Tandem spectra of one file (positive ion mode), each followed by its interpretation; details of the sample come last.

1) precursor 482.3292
75.026;100 <C3H7S+>
90.977;10
92.053;25 <C3H10NS+>
102.096;7
133.101;7 <C10H13+>
159.117;7 <C12H15+>
167.207;6
174.095;12 <C8H16NOS+>
201.163;7 <C15H21+>
213.163;11 <C16H21+>
227.143;8 <C16H19O+>
319.241;8 <C24H31+>
337.252;30 <C24H33O+>
428.299;58 <C27H42NOS+ (3 H2O lost)>
What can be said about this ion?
Tentatively CSCCNC(=O)CCC(C)C1CCC2C3C(O)CC4CC(O)CCC4(C)C3CC(O)C12C (C27H47NO4S, [M+H]+). tR 5.1 min.
Possible structures for C27H47NO4S [M+H]+ (probability): CSCCNC(=O)CCC(C)C1CCC2C3C(O)CC4CC(O)CCC4(C)C3CC(O)C12C 51%; CSCCNC(=O)CCC(C)C1CCC2C3C(O)C(O)C4CC(O)CCC4(C)C3CCC12C 23%; something else 26%

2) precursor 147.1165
64.928;11
67.054;4 <C5H7+ (C6H8 lost)>
79.054;4 <C6H7+ (C5H8 lost)>
81.070;5 <C6H9+ (C5H6 lost)>
91.054;27 <C7H7+ (C4H8 lost)>
105.070;59 <C8H9+ (C3H6 lost)>
105.953;7
106.073;4
119.049;4
119.085;46 <C9H11+ (C2H4 lost)>
123.964;57
124.015;8
145.101;4
147.117;100 <precursor>
Identity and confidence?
Tentative composition C11H15+. tR 5.1 min.

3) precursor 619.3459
148.073;27 <C7H11NNaO+>
184.073;4
202.084;100 <C10H13NNaO2+>
203.087;7
315.167;100
316.171;10
327.167;18 <C17H24N2NaO3+>
Which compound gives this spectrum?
Likely Stercobilinogen, CCC1C(=O)NC(Cc2[nH]c(Cc3[nH]c(CC4NC(=O)C(C)C4CC)c(C)c3CCC(=O)O)c(CCC(=O)O)c2C)C1C (C33H48N4O6, [M+Na]+). tR 5.1 min.
Possible structures for C33H48N4O6 [M+Na]+ (probability): Stercobilinogen, CCC1C(=O)NC(Cc2[nH]c(Cc3[nH]c(CC4NC(=O)C(C)C4CC)c(C)c3CCC(=O)O)c(CCC(=O)O)c2C)C1C 77%; something else 23%

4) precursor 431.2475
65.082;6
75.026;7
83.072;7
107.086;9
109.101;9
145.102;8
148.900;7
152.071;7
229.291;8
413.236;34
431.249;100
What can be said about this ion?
Mass differences fit H2O to 413.236. Small ions: 107.086 C8H11+. No confident formula. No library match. tR 5.1 min.

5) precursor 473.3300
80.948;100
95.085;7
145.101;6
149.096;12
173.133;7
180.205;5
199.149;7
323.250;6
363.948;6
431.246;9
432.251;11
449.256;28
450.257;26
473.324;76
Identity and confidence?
Small ions: 149.096 C10H13O+, 145.101 C11H13+, 95.085 C7H11+. No confident formula. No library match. tR 5.2 min.

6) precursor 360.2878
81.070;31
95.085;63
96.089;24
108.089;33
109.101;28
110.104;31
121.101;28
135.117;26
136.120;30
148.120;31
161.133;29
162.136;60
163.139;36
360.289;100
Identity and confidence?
Small ions: 135.117 C10H15+, 121.101 C9H13+, 109.101 C8H13+, 95.085 C7H11+, 81.070 C6H9+. No confident formula. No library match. tR 5.2 min.

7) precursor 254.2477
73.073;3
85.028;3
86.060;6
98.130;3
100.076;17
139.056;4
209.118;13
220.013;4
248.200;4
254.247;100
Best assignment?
Tentative composition C16H32NO+. tR 5.2 min.

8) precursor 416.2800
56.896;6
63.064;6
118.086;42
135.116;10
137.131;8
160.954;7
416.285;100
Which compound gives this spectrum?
Small ions: 135.116 C10H15+, 118.086 C5H12NO2+. Ranked ion formulas (unconfirmed): C25H38NO4+ (48% of fragment height). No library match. tR 5.2 min.

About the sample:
Organism or sample type: Rattus
MS platform: Q Exactive
Preparation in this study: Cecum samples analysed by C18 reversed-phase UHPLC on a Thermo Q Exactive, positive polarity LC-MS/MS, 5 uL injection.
Material: cecum
Method: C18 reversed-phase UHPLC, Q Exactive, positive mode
Study: SEED - Rat Cecum
Tags: SEED, CMI, rat, cecum
